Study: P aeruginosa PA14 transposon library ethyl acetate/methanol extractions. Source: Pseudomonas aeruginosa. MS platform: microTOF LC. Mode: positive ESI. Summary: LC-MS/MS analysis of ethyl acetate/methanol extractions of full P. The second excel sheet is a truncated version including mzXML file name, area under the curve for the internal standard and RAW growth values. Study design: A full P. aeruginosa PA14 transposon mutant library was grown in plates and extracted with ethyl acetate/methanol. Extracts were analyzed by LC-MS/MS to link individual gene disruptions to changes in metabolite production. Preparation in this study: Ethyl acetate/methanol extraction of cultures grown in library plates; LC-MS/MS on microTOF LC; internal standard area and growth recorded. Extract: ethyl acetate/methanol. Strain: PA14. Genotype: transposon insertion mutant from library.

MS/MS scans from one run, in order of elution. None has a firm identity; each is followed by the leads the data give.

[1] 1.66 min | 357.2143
WEAK (<10%): m/z 86.085 102.049 141.092 [C8H13O2+] 181.097 [C9H13N2O2+] 183.140 228.099 [C9H14N3O4+]
MEDIUM (10-30%): m/z 70.046 130.041 147.070 227.102 [C10H15N2O4+] 245.133
VERY STRONG (>70%): m/z 244.128 [C10H18N3O4+]
-> Likely formula C16H28N4O5 ([M+H]+, ion C16H29N4O5+). A better scan would help confirm this.
Candidates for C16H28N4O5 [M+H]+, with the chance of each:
  Ile-Pro-Gln, CCC(C)C(N)C(=O)N1CCCC1C(=O)NC(CCC(N)=O)C(=O)O: 0.10
  Leu-Pro-Gln, CC(C)CC(N)C(=O)N1CCCC1C(=O)NC(CCC(N)=O)C(=O)O: 0.07
  something else: 0.83

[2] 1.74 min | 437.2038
MEDIUM (10-30%): m/z 70.046 98.050 106.034 119.040 137.078 160.084 188.065 [C6H10N3O4+] 204.105 207.106 [C6H15N4O4+] 211.112 [C15H15O+] 229.151 230.110
STRONG (30-70%): m/z 136.068
VERY STRONG (>70%): m/z 203.100 [C8H15N2O4+]
-> Likely formula C20H28N4O7 ([M+H]+, ion C20H29N4O7+). A better scan would help confirm this.
Candidates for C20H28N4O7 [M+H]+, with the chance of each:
  CC(N)C(=O)NC(Cc1ccc(O)cc1)C(=O)N1CCCC1C(=O)NC(CO)C(=O)O (in silico): 0.17
  something else: 0.83

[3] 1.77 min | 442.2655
WEAK (<10%): m/z 234.111
MEDIUM (10-30%): m/z 86.078 146.056 [C4H8N3O3+] 183.138 [C11H19O2+] 185.163 205.094 [C6H13N4O4+] 213.088 [C9H13N2O4+] 215.131 217.082 [C8H13N2O5+] 231.117 245.102 [C11H17O6+]
STRONG (30-70%): m/z 188.070 [C11H10NO2+] 244.125 [C5H18N5O6+]
VERY STRONG (>70%): m/z 230.113 [C9H16N3O4+]
-> Likely formula C20H35N5O6 ([M+H]+, ion C20H36N5O6+). A better scan would help confirm this.
Candidates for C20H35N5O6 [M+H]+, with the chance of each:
  CCC(C)C(N)C(=O)NC(C(=O)N1CCCC1C(=O)NC(CC(N)=O)C(=O)O)C(C)C (in silico): 0.08
  CC(C)CC(N)C(=O)NC(C(=O)N1CCCC1C(=O)NC(CC(N)=O)C(=O)O)C(C)C (in silico): 0.04
  something else: 0.88

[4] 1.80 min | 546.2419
WEAK (<10%): m/z 119.070 [C5H11O3+] 148.055 170.075 186.093 236.095 314.133
MEDIUM (10-30%): m/z 157.089 185.087 187.105 215.134 230.107 333.153
STRONG (30-70%): m/z 235.091 [C8H15N2O6+]
VERY STRONG (>70%): m/z 332.146
-> Likely formula C22H35N5O11 ([M+H]+, ion C22H36N5O11+). Likely class: Polypeptides. A better scan would help confirm this.
Candidates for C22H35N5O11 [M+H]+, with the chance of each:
  CC(C)C(NC(=O)C(N)CC(=O)O)C(=O)N1CCCC1C(=O)NC(CO)C(=O)NC(CCC(=O)O)C(=O)O (in silico): 0.17
  something else: 0.83

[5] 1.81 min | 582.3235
MEDIUM (10-30%): m/z 116.054 169.129 195.104 241.129 250.117 350.193 368.197 465.237 [C22H33N4O7+] 578.226
STRONG (30-70%): m/z 240.133 343.238 582.325 [C26H44N7O8+ precursor]
VERY STRONG (>70%): m/z 129.094 215.135
-> Likely formula C26H43N7O8 ([M+H]+, ion C26H44N7O8+). Likely class: Polypeptides. A better scan would help confirm this.
Candidates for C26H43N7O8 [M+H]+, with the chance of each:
  CC(C)C(NC(=O)C1CCCN1C(=O)C(CCCCN)NC(=O)C(CCC(N)=O)NC(=O)C1CCC(=O)N1)C(=O)O (in silico): 0.15
  something else: 0.85

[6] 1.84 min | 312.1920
WEAK (<10%): m/z 84.033 194.077 197.126 [C10H17N2O2+] 215.076 237.135 241.067 270.214 281.071
MEDIUM (10-30%): m/z 70.051 110.063 116.065 169.131 214.128
VERY STRONG (>70%): m/z 213.121 [C10H17N2O3+]
-> [M+H]+ of C15H25N3O4; probably Val-pro-pro, CC(C)C(N)C(=O)N1CCCC1C(=O)N1CCCC1C(=O)O or a near isomer.
Candidates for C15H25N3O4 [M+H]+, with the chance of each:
  Val-pro-pro, CC(C)C(N)C(=O)N1CCCC1C(=O)N1CCCC1C(=O)O: 0.83
  something else: 0.17

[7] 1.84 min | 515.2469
WEAK (<10%): m/z 145.073 [C4H9N4O2+] 187.066 238.117 270.117 304.139 370.715
MEDIUM (10-30%): m/z 127.078 129.092 [C7H13O2+] 169.098 [C8H13N2O2+] 186.118 215.142 [C15H19O+] 303.133
STRONG (30-70%): m/z 155.074
VERY STRONG (>70%): m/z 302.134 [C12H20N3O6+]
-> Likely formula C21H34N6O9 ([M+H]+, ion C21H35N6O9+). A better scan would help confirm this.
Candidates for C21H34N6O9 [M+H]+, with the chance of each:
  CC(C)C(NC(=O)C(N)CC(N)=O)C(=O)N1CCCC1C(=O)NCC(=O)NC(CCC(=O)O)C(=O)O (in silico): 0.10
  something else: 0.90

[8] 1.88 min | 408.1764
WEAK (<10%): m/z 70.052 233.133 [C18H17+] 241.097 [C14H13N2O2+]
MEDIUM (10-30%): m/z 129.092 [C7H13O2+] 166.075 187.108 [C8H15N2O3+] 189.092 [C12H13O2+] 197.126 [C10H17N2O2+] 209.089 212.058 213.121 [C10H17N2O3+] 246.125 [C13H16N3O2+]
STRONG (30-70%): m/z 136.069
VERY STRONG (>70%): m/z 245.111 [C10H17N2O5+]
-> [M+H]+ of C19H25N3O7; a weak lead is Tyr-Pro-Glu, NC(Cc1ccc(O)cc1)C(=O)N1CCCC1C(=O)NC(CCC(=O)O)C(=O)O or something close to it. A better scan would help confirm this.
Candidates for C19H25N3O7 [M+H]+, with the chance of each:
  Tyr-Pro-Glu, NC(Cc1ccc(O)cc1)C(=O)N1CCCC1C(=O)NC(CCC(=O)O)C(=O)O: 0.57
  something else: 0.43

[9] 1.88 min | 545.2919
WEAK (<10%): m/z 155.075 195.078 [C9H11N2O3+] 299.179
MEDIUM (10-30%): m/z 119.073 140.070 [C7H10NO2+] 202.114 213.080 231.114 [C13H15N2O2+] 314.135 [C13H20N3O6+] 316.186 331.162 [C13H23N4O6+] 332.153
VERY STRONG (>70%): m/z 215.136 230.114 [C9H16N3O4+]
-> Likely formula C23H40N6O9 ([M+H]+, ion C23H41N6O9+). Likely class: Carboxylic acids and derivatives. A better scan would help confirm this.
Candidates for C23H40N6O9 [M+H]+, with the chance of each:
  CC(C)C(NC(=O)C1CCCN1C(=O)C(NC(=O)C(CCC(N)=O)NC(=O)C(N)C(C)O)C(C)O)C(=O)O (in silico): 0.19
  something else: 0.81

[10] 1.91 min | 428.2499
WEAK (<10%): m/z 86.079 130.043 157.126 185.166 [C10H21N2O+] 196.098 [C10H14NO3+] 197.126 [C5H17N4O4+] 211.140 [C6H19N4O4+] 218.117 [C13H16NO2+] 227.098 [C5H15N4O6+]
MEDIUM (10-30%): m/z 183.143 245.127 [C9H17N4O4+] 314.176
STRONG (30-70%): m/z 147.069
VERY STRONG (>70%): m/z 244.127
-> Likely formula C19H33N5O6 ([M+H]+, ion C19H34N5O6+). Likely class: Polypeptides. A better scan would help confirm this.
Candidates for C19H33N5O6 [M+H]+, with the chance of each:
  CCC(C)C(NC(=O)C(C)N)C(=O)N1CCCC1C(=O)NC(CCC(N)=O)C(=O)O (in silico): 0.11
  CC(C)CC(NC(=O)C(C)N)C(=O)N1CCCC1C(=O)NC(CCC(N)=O)C(=O)O (in silico): 0.07
  something else: 0.82

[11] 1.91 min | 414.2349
WEAK (<10%): m/z 70.050 84.027 116.061 171.148 198.121 214.124 226.126 227.103 [C10H15N2O4+] 245.138 [C12H21O5+]
MEDIUM (10-30%): m/z 130.041 143.111
STRONG (30-70%): m/z 147.070 213.120 [C5H17N4O5+]
VERY STRONG (>70%): m/z 244.129 [C10H18N3O4+]
-> Likely formula C18H31N5O6 ([M+H]+, ion C18H32N5O6+). Likely class: Polypeptides. A better scan would help confirm this.

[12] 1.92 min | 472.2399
MEDIUM (10-30%): m/z 199.100 211.115 227.100 [C5H15N4O6+] 247.120 344.183 [C15H26N3O6+] 455.230
STRONG (30-70%): m/z 180.107 181.093 [C4H13N4O4+] 183.107 [C4H15N4O4+] 209.093 [C10H13N2O3+] 229.118 [C10H17N2O4+] 355.159 [C15H23N4O6+] 454.227 [C20H32N5O7+]
VERY STRONG (>70%): m/z 208.105
-> Likely formula C20H33N5O8 ([M+H]+, ion C20H34N5O8+). A better scan would help confirm this.

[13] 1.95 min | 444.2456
MEDIUM (10-30%): m/z 86.083 87.081 [C5H11O+] 128.095 173.122 184.146 213.087 [C9H13N2O4+] 226.115 [C5H16N5O5+] 227.099 [C5H15N4O6+] 230.111
STRONG (30-70%): m/z 147.069 185.160 231.096 245.126 [C9H17N4O4+]
VERY STRONG (>70%): m/z 244.128
-> Likely formula C19H33N5O7 ([M+H]+, ion C19H34N5O7+). A better scan would help confirm this.
Candidates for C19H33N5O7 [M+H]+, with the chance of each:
  CC(C)C(NC(=O)C1CCCN1C(=O)C(NC(=O)C(N)CCC(N)=O)C(C)O)C(=O)O (in silico): 0.11
  something else: 0.89

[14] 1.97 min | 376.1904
MEDIUM (10-30%): m/z 70.049 116.063 136.068 155.077 234.127 [C17H16N+] 241.153 [C12H21N2O3+] 279.129 294.179 [C15H24N3O3+]
STRONG (30-70%): m/z 153.097 181.095 229.153 [C11H21N2O3+] 267.134 [C13H19N2O4+]
VERY STRONG (>70%): m/z 233.130 312.187
-> Tentative composition C19H26N3O5+. A better scan would help confirm this.
Candidates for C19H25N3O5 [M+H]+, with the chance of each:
  Pro-Tyr-Pro, O=C(NC(Cc1ccc(O)cc1)C(=O)N1CCCC1C(=O)O)C1CCCN1: 0.21
  something else: 0.79

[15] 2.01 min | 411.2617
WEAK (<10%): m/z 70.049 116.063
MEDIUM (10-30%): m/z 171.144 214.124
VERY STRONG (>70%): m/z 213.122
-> [M+H]+ of C20H34N4O5; probably CC(C)C(N)C(=O)NC(C(=O)N1CCCC1C(=O)N1CCCC1C(=O)O)C(C)C or a near isomer. Likely class: Polypeptides.
Candidates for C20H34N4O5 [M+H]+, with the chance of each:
  CC(C)C(N)C(=O)NC(C(=O)N1CCCC1C(=O)N1CCCC1C(=O)O)C(C)C: 0.76
  something else: 0.24

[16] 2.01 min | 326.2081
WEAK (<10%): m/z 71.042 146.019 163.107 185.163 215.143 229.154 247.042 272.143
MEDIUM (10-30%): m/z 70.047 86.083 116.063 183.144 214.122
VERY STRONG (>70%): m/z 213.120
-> Tentative composition C16H28N3O4+. A better scan would help confirm this. Some main peaks are unassigned, so the spectrum may be mixed.

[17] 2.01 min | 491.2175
WEAK (<10%): m/z 70.050 231.156 342.184
MEDIUM (10-30%): m/z 120.069 147.070 [C4H11N4S+] 171.073 183.145 217.135 230.151 263.085 341.181
STRONG (30-70%): m/z 182.039 244.129 [C10H18N3O4+]
VERY STRONG (>70%): m/z 229.153 [C11H21N2O3+]
-> Likely formula C20H34N4O8S ([M+H]+, ion C20H35N4O8S+). Likely class: Polypeptides. A better scan would help confirm this.

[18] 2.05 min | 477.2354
WEAK (<10%): m/z 187.073 [C7H11N2O4+] 205.053 216.055 255.153
MEDIUM (10-30%): m/z 150.047 168.062 [C3H10N3O5+] 221.111 244.088 378.129 [C14H24N3O7S+]
STRONG (30-70%): m/z 151.056 157.089 214.054 [C9H12NO3S+] 249.092
VERY STRONG (>70%): m/z 229.152 [C11H21N2O3+]
-> Likely formula C20H36N4O7S ([M+H]+, ion C20H37N4O7S+). A better scan would help confirm this.

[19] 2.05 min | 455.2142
WEAK (<10%): m/z 84.068
MEDIUM (10-30%): m/z 102.042 169.130 181.128 [C5H17N4O3+] 197.124 [C5H17N4O4+] 209.117 [C12H17O3+] 211.143 [C11H19N2O2+] 212.086 [C5H14N3O6+] 227.103 [C10H15N2O4+] 245.111 255.102 257.127 311.194
VERY STRONG (>70%): m/z 215.138 [C10H19N2O3+]
-> Likely formula C20H30N4O8 ([M+H]+, ion C20H31N4O8+). A better scan would help confirm this.
Candidates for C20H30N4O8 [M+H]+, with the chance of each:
  CC(C)C(NC(=O)C1CCCN1C(=O)C(CCC(=O)O)NC(=O)C1CCC(=O)N1)C(=O)O (in silico): 0.18
  something else: 0.82

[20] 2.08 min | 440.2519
MEDIUM (10-30%): m/z 169.125 230.108 286.164 [C14H24NO5+] 308.157 [C10H22N5O6+] 325.193
STRONG (30-70%): m/z 167.074 183.141 184.105 229.149 244.160 327.167
VERY STRONG (>70%): m/z 196.055 [C4H10N3O6+] 211.140 [C6H19N4O4+] 212.100
-> Likely formula C20H33N5O6 ([M+H]+, ion C20H34N5O6+). A better scan would help confirm this.
Candidates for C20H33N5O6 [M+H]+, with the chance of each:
  CCC(C)C(N)C(=O)N1CCCC1C(=O)NC(CC(N)=O)C(=O)N1CCCC1C(=O)O (in silico): 0.06
  CC(C)CC(N)C(=O)N1CCCC1C(=O)NC(CC(N)=O)C(=O)N1CCCC1C(=O)O (in silico): 0.05
  something else: 0.89

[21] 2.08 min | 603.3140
WEAK (<10%): m/z 136.069 147.069 227.099 [C5H15N4O6+] 233.128 [C13H17N2O2+] 261.123 [C14H17N2O3+] 342.173 360.197 603.315 [C29H43N6O8+ precursor]
MEDIUM (10-30%): m/z 169.127 197.124 [C5H17N4O4+] 407.188
VERY STRONG (>70%): m/z 244.127
-> Likely formula C29H42N6O8 ([M+H]+, ion C29H43N6O8+).
Candidates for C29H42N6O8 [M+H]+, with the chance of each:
  CC(C)C(N)C(=O)N1CCCC1C(=O)NC(Cc1ccc(O)cc1)C(=O)N1CCCC1C(=O)NC(CCC(N)=O)C(=O)O: 0.38
  something else: 0.62

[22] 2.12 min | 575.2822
MEDIUM (10-30%): m/z 198.119 226.116 [C5H16N5O5+] 244.130 [C10H18N3O4+] 313.145
STRONG (30-70%): m/z 120.073 215.135 230.111 231.113 [C13H15N2O2+] 243.130 [C6H19N4O6+] 245.127 429.213
VERY STRONG (>70%): m/z 217.129 [C8H17N4O3+] 331.163 428.211
-> Tentative composition C27H39N6O8+. A better scan would help confirm this.
Candidates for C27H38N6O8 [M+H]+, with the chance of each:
  NC(=O)CCC(NC(=O)C1CCCN1C(=O)C1CCCN1C(=O)C(N)Cc1ccccc1)C(=O)NC(CO)C(=O)O: 0.21
  something else: 0.79

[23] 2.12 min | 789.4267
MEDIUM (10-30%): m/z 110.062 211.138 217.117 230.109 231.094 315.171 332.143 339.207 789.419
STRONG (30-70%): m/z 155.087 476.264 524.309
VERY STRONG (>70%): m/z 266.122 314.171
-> Likely formula C36H56N10O10 ([M+H]+, ion C36H57N10O10+). A better scan would help confirm this.

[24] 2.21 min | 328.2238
WEAK (<10%): m/z 86.079 132.094 169.127 183.138 [C11H19O2+] 190.035 191.037 206.080 213.121 [C10H17N2O3+] 214.124 [C14H16NO+] 216.136 230.151
MEDIUM (10-30%): m/z 70.049
VERY STRONG (>70%): m/z 215.137 [C10H19N2O3+] 229.154 [C11H21N2O3+]
-> Likely formula C16H29N3O4 ([M+H]+, ion C16H30N3O4+). A better scan would help confirm this.
Candidates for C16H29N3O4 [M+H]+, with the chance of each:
  Ile-Pro-Val, CCC(C)C(N)C(=O)N1CCCC1C(=O)NC(C(=O)O)C(C)C: 0.17
  CCC(C)C(NC(=O)C1CCCN1C(=O)C(N)C(C)C)C(=O)O: 0.08
  Diprotin B, CC(C)CC(NC(=O)C1CCCN1C(=O)C(N)C(C)C)C(=O)O: 0.04
  Leu-Pro-Val, CC(C)CC(N)C(=O)N1CCCC1C(=O)NC(C(=O)O)C(C)C: 0.03
  something else: 0.68

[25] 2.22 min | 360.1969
WEAK (<10%): m/z 70.049 84.031 86.084 87.087 118.075 167.118 [C9H15N2O+] 184.118 [C10H18NS+] 236.119 247.107
MEDIUM (10-30%): m/z 104.042 201.102 230.155 294.183
VERY STRONG (>70%): m/z 229.150
-> Tentative composition C16H30N3O4S+. A better scan would help confirm this.
Candidates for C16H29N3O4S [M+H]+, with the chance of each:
  Met-Pro-Ile, CCC(C)C(NC(=O)C1CCCN1C(=O)C(N)CCSC)C(=O)O: 0.14
  CSCCC(N)C(=O)N1CCC(C(=O)NC(C(=O)O)C(C)C)CC1: 0.09
  Met-Pro-Leu, CSCCC(N)C(=O)N1CCCC1C(=O)NC(CC(C)C)C(=O)O: 0.07
  something else: 0.70

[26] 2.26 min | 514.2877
MEDIUM (10-30%): m/z 159.070 169.130 187.068 197.127 [C10H17N2O2+] 244.131 256.125 [C6H18N5O6+] 383.191 [C17H27N4O6+] 397.209 [C18H29N4O6+] 416.221 [C22H30N3O5+] 514.285 [C23H40N5O8+ precursor]
STRONG (30-70%): m/z 155.074 243.133
VERY STRONG (>70%): m/z 284.123 415.221 [C18H31N4O7+]
-> Likely formula C23H39N5O8 ([M+H]+, ion C23H40N5O8+). A better scan would help confirm this.

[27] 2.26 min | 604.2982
MEDIUM (10-30%): m/z 136.067 229.118 [C10H17N2O4+] 262.128 441.229 461.242 490.236 [C28H32N3O5+]
STRONG (30-70%): m/z 169.129 197.123 [C5H17N4O4+] 326.172 360.190 489.236 [C24H33N4O7+]
VERY STRONG (>70%): m/z 227.101 [C10H15N2O4+] 233.126 261.121
-> [M+H]+ of C29H41N5O9; probably beta-casochemotide-1, CC(C)C(NC(=O)C1CCCN1C(=O)C(N)Cc1ccc(O)cc1)C(=O)NC(CCC(=O)O)C(=O)N1CCCC1C(=O)O or a near isomer. Likely class: Polypeptides.
Candidates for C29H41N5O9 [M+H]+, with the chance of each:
  beta-casochemotide-1, CC(C)C(NC(=O)C1CCCN1C(=O)C(N)Cc1ccc(O)cc1)C(=O)NC(CCC(=O)O)C(=O)N1CCCC1C(=O)O: 0.71
  something else: 0.29

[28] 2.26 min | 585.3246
WEAK (<10%): m/z 321.195
MEDIUM (10-30%): m/z 198.122 211.136 227.118 258.106 339.211 355.160 356.161 357.177 454.227 [C20H32N5O7+] 455.213 473.250
VERY STRONG (>70%): m/z 226.117 [C10H16N3O3+] 472.239
-> Likely formula C26H44N6O9 ([M+H]+, ion C26H45N6O9+). A better scan would help confirm this.

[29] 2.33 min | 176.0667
WEAK (<10%): m/z 103.039 [C4H7O3+] 105.029 [C2H5N2O3+] 116.040 134.049 144.033 158.054 174.087
MEDIUM (10-30%): m/z 120.032 130.057 160.064 176.064
VERY STRONG (>70%): m/z 159.063
-> Tentative composition C5H10N3O4+.
